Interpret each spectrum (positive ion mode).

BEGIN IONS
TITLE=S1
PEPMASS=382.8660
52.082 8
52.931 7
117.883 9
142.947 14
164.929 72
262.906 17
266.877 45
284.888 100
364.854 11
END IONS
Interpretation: Likely inorganic or metal-containing ion.

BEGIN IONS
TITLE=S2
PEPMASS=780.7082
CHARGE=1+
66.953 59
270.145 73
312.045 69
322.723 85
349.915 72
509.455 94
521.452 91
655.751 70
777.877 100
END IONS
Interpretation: Tentative composition C48H94NO6+. Much of the strong signal is not assigned to this ion.

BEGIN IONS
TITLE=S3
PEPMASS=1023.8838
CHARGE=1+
100.119 6
184.072 100 C5H15NO4P+
202.905 8
304.965 9
316.147 8
328.159 8
678.049 9
712.803 9
904.512 8
END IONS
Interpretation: Tentative composition C61H120N2O7P+.

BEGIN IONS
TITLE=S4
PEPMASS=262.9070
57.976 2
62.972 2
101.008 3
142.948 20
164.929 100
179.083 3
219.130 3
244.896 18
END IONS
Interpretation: Likely inorganic or metal-containing ion.

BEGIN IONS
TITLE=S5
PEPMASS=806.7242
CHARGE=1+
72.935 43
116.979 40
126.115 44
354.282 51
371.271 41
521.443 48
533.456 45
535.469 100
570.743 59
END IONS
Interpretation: Tentative composition C50H96NO6+.

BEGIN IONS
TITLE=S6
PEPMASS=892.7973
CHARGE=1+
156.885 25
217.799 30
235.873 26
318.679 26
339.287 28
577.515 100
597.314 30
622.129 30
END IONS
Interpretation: Tentative composition C55H106NO7+. Much of the strong signal is not assigned to this ion.

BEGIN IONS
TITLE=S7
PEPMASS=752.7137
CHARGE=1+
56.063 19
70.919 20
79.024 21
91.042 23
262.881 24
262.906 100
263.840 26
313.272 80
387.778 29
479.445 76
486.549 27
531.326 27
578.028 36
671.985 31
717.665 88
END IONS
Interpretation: Tentative composition C47H94NO5+. Much of the strong signal is not assigned to this ion.

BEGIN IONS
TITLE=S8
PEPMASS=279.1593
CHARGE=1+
57.070 20 C4H9+
149.023 100 C8H5O3+
167.033 2
205.085 2
END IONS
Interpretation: [M+H]+ of C16H22O4; a weak lead is Dibutyl phthalate, CCCCOC(=O)c1ccccc1C(=O)OCCCC or something close to it.
Structure candidates for C16H22O4 [M+H]+, most likely first: Dibutyl phthalate, CCCCOC(=O)c1ccccc1C(=O)OCCCC (0.55) | Diisobutyl phthalate, CC(C)COC(=O)c1ccccc1C(=O)OCC(C)C (0.11) | other (0.34)

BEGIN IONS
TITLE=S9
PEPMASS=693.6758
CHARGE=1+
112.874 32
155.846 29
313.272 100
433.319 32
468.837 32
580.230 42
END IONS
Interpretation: Tentative composition C45H89O4+. Much of the strong signal is not assigned to this ion.

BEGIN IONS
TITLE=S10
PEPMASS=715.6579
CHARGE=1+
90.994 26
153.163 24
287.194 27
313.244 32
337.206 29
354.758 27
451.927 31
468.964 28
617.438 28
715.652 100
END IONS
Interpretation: Tentative composition C45H88NaO4+. This ion alone may not settle the call. Much of the strong signal is not assigned to this ion.

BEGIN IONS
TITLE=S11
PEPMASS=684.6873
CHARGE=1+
57.034 5 C3H5O+
57.070 11 C4H9+
71.085 16 C5H11+
75.044 7 C3H7O2+
83.085 2
85.101 13 C6H13+
95.085 3
99.117 3
109.101 2
313.273 100 C19H37O3+
649.646 36 C43H85O3+
END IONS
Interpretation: Ion C43H90NO4+, likely [M+NH4]+ of C43H86O4; structure open. Class: Glycerolipids.

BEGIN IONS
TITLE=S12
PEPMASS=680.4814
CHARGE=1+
84.965 14
138.102 14
419.028 20
495.260 33
551.326 68 C34H48O4P+
607.389 100 C38H56O4P+
663.452 95 C42H64O4P+
END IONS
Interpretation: Likely Tris(2,4-di-tert-butylphenyl)phosphate, CC(C)(C)c1ccc(OP(=O)(Oc2ccc(C(C)(C)C)cc2C(C)(C)C)Oc2ccc(C(C)(C)C)cc2C(C)(C)C)c(C(C)(C)C)c1 (C42H63O4P, [M+NH4]+). Class: Organic phosphoric acids and derivatives.
Structure candidates for C42H63O4P [M+NH4]+, most likely first: Tris(2,4-di-tert-butylphenyl)phosphate, CC(C)(C)c1ccc(OP(=O)(Oc2ccc(C(C)(C)C)cc2C(C)(C)C)Oc2ccc(C(C)(C)C)cc2C(C)(C)C)c(C(C)(C)C)c1 (0.71) | tris(3,5-ditert-butylphenyl) phosphate, CC(C)(C)c1cc(OP(=O)(Oc2cc(C(C)(C)C)cc(C(C)(C)C)c2)Oc2cc(C(C)(C)C)cc(C(C)(C)C)c2)cc(C(C)(C)C)c1 (0.04) | other (0.25)

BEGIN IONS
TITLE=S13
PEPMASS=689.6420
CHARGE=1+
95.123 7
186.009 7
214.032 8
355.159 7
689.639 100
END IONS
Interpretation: The ion is C43H86NaO4+. This ion alone may not settle the call.

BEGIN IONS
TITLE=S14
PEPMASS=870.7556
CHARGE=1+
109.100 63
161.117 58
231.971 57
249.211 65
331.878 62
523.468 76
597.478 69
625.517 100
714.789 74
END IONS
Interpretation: Ion C55H100NO6+, likely [M+NH4]+ of C55H96O6; structure open.

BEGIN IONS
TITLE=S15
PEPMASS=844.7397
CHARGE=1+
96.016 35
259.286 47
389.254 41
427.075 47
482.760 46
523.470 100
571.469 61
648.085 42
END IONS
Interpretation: The ion is C53H98NO6+.

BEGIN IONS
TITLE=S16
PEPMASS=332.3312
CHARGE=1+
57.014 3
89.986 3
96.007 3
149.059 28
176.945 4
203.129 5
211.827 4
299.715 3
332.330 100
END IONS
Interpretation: Tentative composition C23H42N+. This scan alone may not settle the call.

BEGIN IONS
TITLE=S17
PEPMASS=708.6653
53.017 50
56.919 50
58.895 47
69.070 74 C5H9+
81.070 99 C6H9+
95.085 100 C7H11+
107.085 61 C8H11+
109.100 98 C8H13+
117.142 63
121.101 55 C9H13+
135.117 77 C10H15+
218.941 98
318.881 80
321.066 68
616.937 79
END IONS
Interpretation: Tentative composition C48H86NO2+.
Structure candidates for C48H82O2 [M+NH4]+, most likely first: lanosteryl oleate, CCCCCCCCC=CCCCCCCCC(=O)OC1CCC2(C)C3=C(CCC2C1(C)C)C1(C)CCC(C(C)CCC=C(C)C)C1(C)CC3 (0.13) | CCCCCCCCC=CCCCCCCCC(=O)OC1CCC23CC24CCC2(C)C(C(C)CCC=C(C)C)CCC2(C)C4CCC3C1(C)C (0.03) | CCCCCCCCC=CCCCCCCCC(=O)OC1CCC2(C)C3CCC4(C)C(C(C)CCC=C(C)C)CCC4(C)C3=CCC2C1(C)C (0.03) | other (0.81)

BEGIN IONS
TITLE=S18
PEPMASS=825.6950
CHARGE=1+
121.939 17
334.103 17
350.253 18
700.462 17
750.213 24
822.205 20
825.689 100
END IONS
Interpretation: The ion is C51H94NaO6+. This ion alone may not settle the call. Much of the strong signal is not assigned to this ion.

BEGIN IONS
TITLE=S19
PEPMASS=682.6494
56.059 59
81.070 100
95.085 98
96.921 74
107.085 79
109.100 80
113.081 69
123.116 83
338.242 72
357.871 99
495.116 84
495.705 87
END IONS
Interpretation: Tentative composition C46H84NO2+. Much of the strong signal is not assigned to this ion.

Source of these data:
Organism or sample type: Homo sapiens
Acquired on: Thermo Q Exactive Orbitrap
Material: prostate cancer cells
Extract: butanol-methanol 1:1
Strain: CWR22res
Genotype: THEM6 overexpression
Sample metadata: condition: CWR22res_T6_OE; chromatography: Reversed phase; Acquity CSH C18 (100 x 2.1mm, 1.7um)
Project: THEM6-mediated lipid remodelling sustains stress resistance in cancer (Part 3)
